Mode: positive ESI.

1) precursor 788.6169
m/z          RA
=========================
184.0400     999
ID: Likely the lipid PC 36:1 (C44H86NO8P, [M+H]+). (p = 0.79). Retention time: 1327 s.
Assigned peaks: 184.0400 C11H6NO2+

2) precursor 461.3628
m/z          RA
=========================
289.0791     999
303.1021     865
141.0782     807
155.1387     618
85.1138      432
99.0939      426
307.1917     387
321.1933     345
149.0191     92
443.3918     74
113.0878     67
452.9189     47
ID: Ion formula C29H49O4+; adduct and structure open. A better scan would help confirm this. Much of the strong signal is not assigned to this ion. Retention time: 1368 s.

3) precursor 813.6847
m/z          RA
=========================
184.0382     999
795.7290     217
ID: Tentative composition C47H94N2O6P+. (p = 0.56). Retention time: 1392 s.

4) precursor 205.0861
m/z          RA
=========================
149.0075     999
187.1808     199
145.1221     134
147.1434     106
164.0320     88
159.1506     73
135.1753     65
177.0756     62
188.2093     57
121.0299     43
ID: Tentative composition C12H13O3+. A better scan would help confirm this. Much of the strong signal is not assigned to this ion. Retention time: 1279 s.

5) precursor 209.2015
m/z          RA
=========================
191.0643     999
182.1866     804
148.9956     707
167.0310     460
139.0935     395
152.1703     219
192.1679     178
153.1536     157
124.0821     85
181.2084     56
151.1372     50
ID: Ion formula C13H25N2+; adduct and structure open. A better scan would help confirm this. Much of the strong signal is not assigned to this ion. Retention time: 1358 s.

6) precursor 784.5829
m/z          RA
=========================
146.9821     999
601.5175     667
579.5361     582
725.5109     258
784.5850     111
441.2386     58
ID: Tentative composition C42H84NNaO8P+. Class: Glycerophospholipids. (p = 0.63). Retention time: 1307 s.
Assigned peaks: 784.5850 C42H84NNaO8P+ (precursor); 725.5109 C39H75NaO8P+ (loss of C3H9N); 441.2386 C21H39NaO6P+; 146.9821 C2H5NaO4P+

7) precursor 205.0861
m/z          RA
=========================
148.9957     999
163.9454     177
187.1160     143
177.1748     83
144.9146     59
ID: Tentative composition C12H13O3+. A better scan would help confirm this. Much of the strong signal is not assigned to this ion. Retention time: 1304 s.

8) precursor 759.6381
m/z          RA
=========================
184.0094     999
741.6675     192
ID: Tentative composition C43H88N2O6P+. A better scan would help confirm this. Much of the strong signal is not assigned to this ion. Retention time: 1325 s.

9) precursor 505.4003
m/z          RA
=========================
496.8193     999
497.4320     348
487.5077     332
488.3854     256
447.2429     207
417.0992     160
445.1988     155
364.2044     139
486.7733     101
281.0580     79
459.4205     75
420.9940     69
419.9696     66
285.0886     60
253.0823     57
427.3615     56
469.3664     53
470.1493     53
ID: Tentative composition C30H53N2O4+. A better scan would help confirm this. Much of the strong signal is not assigned to this ion. Retention time: 1344 s.

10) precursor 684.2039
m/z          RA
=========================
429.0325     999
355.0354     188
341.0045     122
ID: Reads as siloxane background ion. A better scan would help confirm this. (p = 0.93). Retention time: 1297 s.

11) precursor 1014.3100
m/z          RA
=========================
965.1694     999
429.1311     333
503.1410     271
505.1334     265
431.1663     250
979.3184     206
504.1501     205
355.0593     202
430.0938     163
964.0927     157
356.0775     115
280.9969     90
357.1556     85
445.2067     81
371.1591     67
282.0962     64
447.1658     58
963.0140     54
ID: Reads as siloxane background ion. A better scan would help confirm this. (p = 0.93). Retention time: 1290 s.

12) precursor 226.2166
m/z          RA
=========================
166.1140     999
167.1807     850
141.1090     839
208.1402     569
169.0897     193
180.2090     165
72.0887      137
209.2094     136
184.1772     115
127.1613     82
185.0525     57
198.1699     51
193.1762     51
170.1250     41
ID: Tentative composition C14H28NO+. Much of the strong signal is not assigned to this ion. Retention time: 1372 s.

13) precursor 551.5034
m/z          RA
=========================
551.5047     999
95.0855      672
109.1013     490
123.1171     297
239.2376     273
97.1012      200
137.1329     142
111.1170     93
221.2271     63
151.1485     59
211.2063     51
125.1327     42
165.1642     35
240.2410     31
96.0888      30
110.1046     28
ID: Ion formula C35H67O4+; adduct and structure open. Class: Glycerolipids. (p = 1.00). Retention time: 1382 s.
Assigned peaks: 551.5047 C35H67O4+ (precursor); 239.2376 C16H31O+; 221.2271 C16H29+; 211.2063 C14H27O+; 165.1642 C12H21+; 151.1485 C11H19+; 137.1329 C10H17+; 125.1327 C9H17+; 123.1171 C9H15+; 111.1170 C8H15+; 109.1013 C8H13+; 97.1012 C7H13+; 95.0855 C7H11+

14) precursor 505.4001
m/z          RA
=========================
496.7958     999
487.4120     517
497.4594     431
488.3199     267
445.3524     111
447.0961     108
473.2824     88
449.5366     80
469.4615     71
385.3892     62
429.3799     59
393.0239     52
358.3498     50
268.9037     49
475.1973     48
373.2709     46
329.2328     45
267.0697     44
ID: Tentative composition C30H53N2O4+. A better scan would help confirm this. Much of the strong signal is not assigned to this ion. Retention time: 1386 s.

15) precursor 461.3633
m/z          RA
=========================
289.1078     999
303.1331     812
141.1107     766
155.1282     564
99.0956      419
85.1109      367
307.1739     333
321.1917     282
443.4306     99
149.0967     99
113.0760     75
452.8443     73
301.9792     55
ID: Ion formula C29H49O4+; adduct and structure open. A better scan would help confirm this. Much of the strong signal is not assigned to this ion. Retention time: 1286 s.

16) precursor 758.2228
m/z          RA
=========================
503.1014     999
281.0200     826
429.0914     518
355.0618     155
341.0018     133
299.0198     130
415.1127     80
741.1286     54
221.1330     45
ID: Reads as siloxane background ion. A better scan would help confirm this. (p = 0.93). Retention time: 1359 s.

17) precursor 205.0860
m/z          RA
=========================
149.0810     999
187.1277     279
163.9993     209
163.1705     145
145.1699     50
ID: Tentative composition C12H13O3+. A better scan would help confirm this. Much of the strong signal is not assigned to this ion. Retention time: 1328 s.

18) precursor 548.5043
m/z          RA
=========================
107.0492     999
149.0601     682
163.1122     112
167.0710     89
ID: [M+NH4]+ of C35H62O3; probably Irganox 1076, CCCCCCCCCCCCCCCCCCOC(=O)CCc1cc(C(C)(C)C)c(O)c(C(C)(C)C)c1 or a near isomer. Class: Fatty Acyls. (p = 0.81). Retention time: 1393 s.
Possible structures for C35H62O3 [M+NH4]+ (probability): 0.81 Irganox 1076, CCCCCCCCCCCCCCCCCCOC(=O)CCc1cc(C(C)(C)C)c(O)c(C(C)(C)C)c1; 0.19 not listed
Assigned peaks: 167.0710 C9H11O3+; 163.1122 C11H15O+; 149.0601 C9H9O2+; 107.0492 C7H7O+

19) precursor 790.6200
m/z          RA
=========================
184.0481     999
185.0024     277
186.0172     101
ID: Tentative composition C47H84NO8+. A better scan would help confirm this. Much of the strong signal is not assigned to this ion. Retention time: 1320 s.

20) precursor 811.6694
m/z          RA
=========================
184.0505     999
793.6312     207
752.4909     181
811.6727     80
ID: Likely the lipid SM 42:3;O2 (C47H91N2O6P, [M+H]+). A better scan would help confirm this. (p = 0.89). Retention time: 1331 s.

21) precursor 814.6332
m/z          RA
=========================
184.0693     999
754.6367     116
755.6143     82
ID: Tentative composition C46H89NO8P+. Retention time: 1317 s.

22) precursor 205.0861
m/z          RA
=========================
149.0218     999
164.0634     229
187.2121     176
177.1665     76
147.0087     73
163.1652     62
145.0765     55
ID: Tentative composition C12H13O3+. A better scan would help confirm this. Much of the strong signal is not assigned to this ion. Retention time: 1357 s.

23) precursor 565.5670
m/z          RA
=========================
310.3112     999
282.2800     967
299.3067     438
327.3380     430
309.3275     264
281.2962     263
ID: [M+H]+ of C36H72N2O2; probably N-[2-(hexadecanoylamino)ethyl]octadecanamide, CCCCCCCCCCCCCCCCCC(=O)NCCNC(=O)CCCCCCCCCCCCCCC or a near isomer. Class: Fatty Acyls. (p = 0.73). Retention time: 1363 s.
Possible structures for C36H72N2O2 [M+H]+ (probability): 0.73 N-[2-(hexadecanoylamino)ethyl]octadecanamide, CCCCCCCCCCCCCCCCCC(=O)NCCNC(=O)CCCCCCCCCCCCCCC; 0.27 not listed
Assigned peaks: 327.3380 C20H43N2O+; 310.3112 C20H40NO+; 309.3275 C20H41N2+; 299.3067 C18H39N2O+; 282.2800 C18H36NO+; 281.2962 C18H37N2+

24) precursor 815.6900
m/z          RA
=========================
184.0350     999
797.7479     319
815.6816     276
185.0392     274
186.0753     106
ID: Tentative composition C47H94N2O6P+. The selected precursor is its M+2 isotope peak. Retention time: 1383 s.

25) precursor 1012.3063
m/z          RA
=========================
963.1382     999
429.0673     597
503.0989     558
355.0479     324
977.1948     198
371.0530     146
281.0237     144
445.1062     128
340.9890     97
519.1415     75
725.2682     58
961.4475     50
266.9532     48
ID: Reads as siloxane background ion. A better scan would help confirm this. (p = 0.93). Retention time: 1289 s.

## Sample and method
Mass spectrometer: LTQ Velos ETD
Run type: pooled QC
Method: LC-MS/MS lipidomics, positive mode
Project: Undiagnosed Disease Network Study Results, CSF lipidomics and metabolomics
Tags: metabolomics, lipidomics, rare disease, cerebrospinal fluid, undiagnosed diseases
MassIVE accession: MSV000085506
